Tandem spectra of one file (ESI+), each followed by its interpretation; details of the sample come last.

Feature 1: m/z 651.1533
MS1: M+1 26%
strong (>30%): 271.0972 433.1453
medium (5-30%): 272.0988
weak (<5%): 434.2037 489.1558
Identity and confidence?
Tentative composition C29H31O17+. This scan alone may not settle the call. tR 2808 s. CE 35.
Assigned peaks: 271.0972: C16H15O4+
Structure candidates, most likely first: Apigenin 7-O-(6''-malonyl-apiosyl-glucoside), O=C(O)CC(=O)OCC1OC(OCC2OC(Oc3cc(O)c4c(=O)cc(-c5ccc(O)cc5)oc4c3)C(O)C(O)C2O)C(O)C1O as [M+H]+ (19%) | O=C(O)CC(=O)OCC1OC(Oc2cc3c(O)cc(O)cc3[o+]c2-c2ccc(O)cc2)C(OC2OCC(O)C(O)C2O)C(O)C1O as [M]+ (7%) | Malonylapiin, O=C(O)CC(=O)OCC1OC(Oc2cc(O)c3c(=O)cc(-c4ccc(O)cc4)oc3c2)C(OC2OCC(O)(CO)C2O)C(O)C1O as [M+H]+ (6%) | something else (68%)

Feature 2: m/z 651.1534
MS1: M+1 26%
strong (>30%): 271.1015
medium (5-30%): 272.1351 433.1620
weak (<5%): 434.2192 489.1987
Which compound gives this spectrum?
Tentative composition C29H31O17+. This scan alone may not settle the call. tR 2811 s. CE 35.
Assigned peaks: 271.1015: C9H19O9+
Structure candidates, most likely first: Apigenin 7-O-(6''-malonyl-apiosyl-glucoside), O=C(O)CC(=O)OCC1OC(OCC2OC(Oc3cc(O)c4c(=O)cc(-c5ccc(O)cc5)oc4c3)C(O)C(O)C2O)C(O)C1O as [M+H]+ (19%) | O=C(O)CC(=O)OCC1OC(Oc2cc3c(O)cc(O)cc3[o+]c2-c2ccc(O)cc2)C(OC2OCC(O)C(O)C2O)C(O)C1O as [M]+ (7%) | Malonylapiin, O=C(O)CC(=O)OCC1OC(Oc2cc(O)c3c(=O)cc(-c4ccc(O)cc4)oc3c2)C(OC2OCC(O)(CO)C2O)C(O)C1O as [M+H]+ (6%) | something else (68%)

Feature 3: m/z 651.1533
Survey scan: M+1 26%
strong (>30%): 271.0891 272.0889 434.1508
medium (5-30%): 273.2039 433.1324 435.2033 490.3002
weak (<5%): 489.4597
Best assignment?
Tentative composition C29H31O17+. This scan alone may not settle the call. Much of the strong signal is not assigned to this ion. tR 2809 s. CE 35.

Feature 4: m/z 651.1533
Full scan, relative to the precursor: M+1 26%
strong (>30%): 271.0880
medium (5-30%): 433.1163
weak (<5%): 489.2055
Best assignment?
Tentative composition C29H31O17+. This scan alone may not settle the call. Much of the strong signal is not assigned to this ion. tR 2808 s. CE 35.

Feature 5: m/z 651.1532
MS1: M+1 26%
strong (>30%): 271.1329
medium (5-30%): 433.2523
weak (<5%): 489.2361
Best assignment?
Tentative composition C29H31O17+. This scan alone may not settle the call. tR 2809 s. CE 35.
Assigned peaks: 271.1329: C17H19O3+
Structure candidates, most likely first: O=C(O)CC(=O)OCC1OC(Oc2cc3c(O)cc(O)cc3[o+]c2-c2ccc(O)cc2)C(OC2OCC(O)C(O)C2O)C(O)C1O as [M]+ (11%) | Malonylapiin, O=C(O)CC(=O)OCC1OC(Oc2cc(O)c3c(=O)cc(-c4ccc(O)cc4)oc3c2)C(OC2OCC(O)(CO)C2O)C(O)C1O as [M+H]+ (4%) | something else (85%)

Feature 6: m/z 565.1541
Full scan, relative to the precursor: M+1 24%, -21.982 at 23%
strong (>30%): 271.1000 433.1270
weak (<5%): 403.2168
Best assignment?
Tentative composition C26H29O14+. This scan alone may not settle the call. tR 2812 s. CE 35.

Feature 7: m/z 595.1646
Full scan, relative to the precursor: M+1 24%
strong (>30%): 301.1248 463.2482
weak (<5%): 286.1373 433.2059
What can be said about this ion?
Composition C27H31O15+; not identified further. This scan alone may not settle the call. tR 2808 s. CE 35.

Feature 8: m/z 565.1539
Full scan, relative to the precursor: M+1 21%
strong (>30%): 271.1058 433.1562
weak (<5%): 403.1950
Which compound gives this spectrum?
Tentative composition C26H29O14+. This scan alone may not settle the call. Much of the strong signal is not assigned to this ion. tR 2807 s. CE 35.

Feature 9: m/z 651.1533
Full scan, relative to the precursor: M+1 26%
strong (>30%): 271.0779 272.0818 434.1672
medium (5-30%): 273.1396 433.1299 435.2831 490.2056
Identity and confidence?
Tentative composition C29H31O17+. This scan alone may not settle the call. tR 2807 s. CE 35.

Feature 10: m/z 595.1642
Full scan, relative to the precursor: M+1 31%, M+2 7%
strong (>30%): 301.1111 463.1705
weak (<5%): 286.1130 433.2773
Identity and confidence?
Composition C27H31O15+; not identified further. This scan alone may not settle the call. tR 2810 s. CE 35.

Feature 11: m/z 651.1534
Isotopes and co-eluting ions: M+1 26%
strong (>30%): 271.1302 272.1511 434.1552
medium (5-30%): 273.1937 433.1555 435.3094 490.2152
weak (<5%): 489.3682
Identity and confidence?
Tentative composition C29H31O17+. This scan alone may not settle the call. tR 2811 s. CE 35.

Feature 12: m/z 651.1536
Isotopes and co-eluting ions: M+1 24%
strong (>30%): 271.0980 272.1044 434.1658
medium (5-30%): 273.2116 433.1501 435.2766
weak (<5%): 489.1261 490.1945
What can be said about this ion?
Tentative composition C29H31O17+. This scan alone may not settle the call. tR 2813 s. CE 35.

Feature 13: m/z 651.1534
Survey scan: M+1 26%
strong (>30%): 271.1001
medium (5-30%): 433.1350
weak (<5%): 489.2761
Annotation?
Tentative composition C29H31O17+. This scan alone may not settle the call. tR 2811 s. CE 35.

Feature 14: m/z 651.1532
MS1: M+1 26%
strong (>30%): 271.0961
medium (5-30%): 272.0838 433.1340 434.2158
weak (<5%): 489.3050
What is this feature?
Tentative composition C29H31O17+. This scan alone may not settle the call. tR 2810 s. CE 35.
Assigned peaks: 271.0961: C16H15O4+ | 272.0838: C19H12O2+• | 433.1340: C18H25O12+
Structure candidates, most likely first: Apigenin 7-O-(6''-malonyl-apiosyl-glucoside), O=C(O)CC(=O)OCC1OC(OCC2OC(Oc3cc(O)c4c(=O)cc(-c5ccc(O)cc5)oc4c3)C(O)C(O)C2O)C(O)C1O as [M+H]+ (19%) | O=C(O)CC(=O)OCC1OC(Oc2cc3c(O)cc(O)cc3[o+]c2-c2ccc(O)cc2)C(OC2OCC(O)C(O)C2O)C(O)C1O as [M]+ (7%) | Malonylapiin, O=C(O)CC(=O)OCC1OC(Oc2cc(O)c3c(=O)cc(-c4ccc(O)cc4)oc3c2)C(OC2OCC(O)(CO)C2O)C(O)C1O as [M+H]+ (6%) | something else (68%)

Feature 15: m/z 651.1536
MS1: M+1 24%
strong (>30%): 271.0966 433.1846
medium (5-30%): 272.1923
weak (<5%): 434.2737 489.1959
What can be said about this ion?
Tentative composition C29H31O17+. This scan alone may not settle the call. tR 2813 s. CE 35.
Assigned peaks: 271.0966: C16H15O4+
Structure candidates, most likely first: Apigenin 7-O-(6''-malonyl-apiosyl-glucoside), O=C(O)CC(=O)OCC1OC(OCC2OC(Oc3cc(O)c4c(=O)cc(-c5ccc(O)cc5)oc4c3)C(O)C(O)C2O)C(O)C1O as [M+H]+ (19%) | O=C(O)CC(=O)OCC1OC(Oc2cc3c(O)cc(O)cc3[o+]c2-c2ccc(O)cc2)C(OC2OCC(O)C(O)C2O)C(O)C1O as [M]+ (7%) | Malonylapiin, O=C(O)CC(=O)OCC1OC(Oc2cc(O)c3c(=O)cc(-c4ccc(O)cc4)oc3c2)C(OC2OCC(O)(CO)C2O)C(O)C1O as [M+H]+ (6%) | something else (68%)

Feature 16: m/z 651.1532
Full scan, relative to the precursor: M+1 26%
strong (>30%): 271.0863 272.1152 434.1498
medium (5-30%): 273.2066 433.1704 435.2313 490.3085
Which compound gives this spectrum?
Tentative composition C29H31O17+. This scan alone may not settle the call. Much of the strong signal is not assigned to this ion. tR 2810 s. CE 35.

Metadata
Listed for the study as a whole: Petroselinum crispum, blank sample
MS platform: LTQ-FT (Thermo Fisher Scientific)
Sample metadata: treatment: cultivation shelf grown, 15N labeled; tissue: root; cultivar: Paramount
Data set: LC-MS analysis of parsley
Accession: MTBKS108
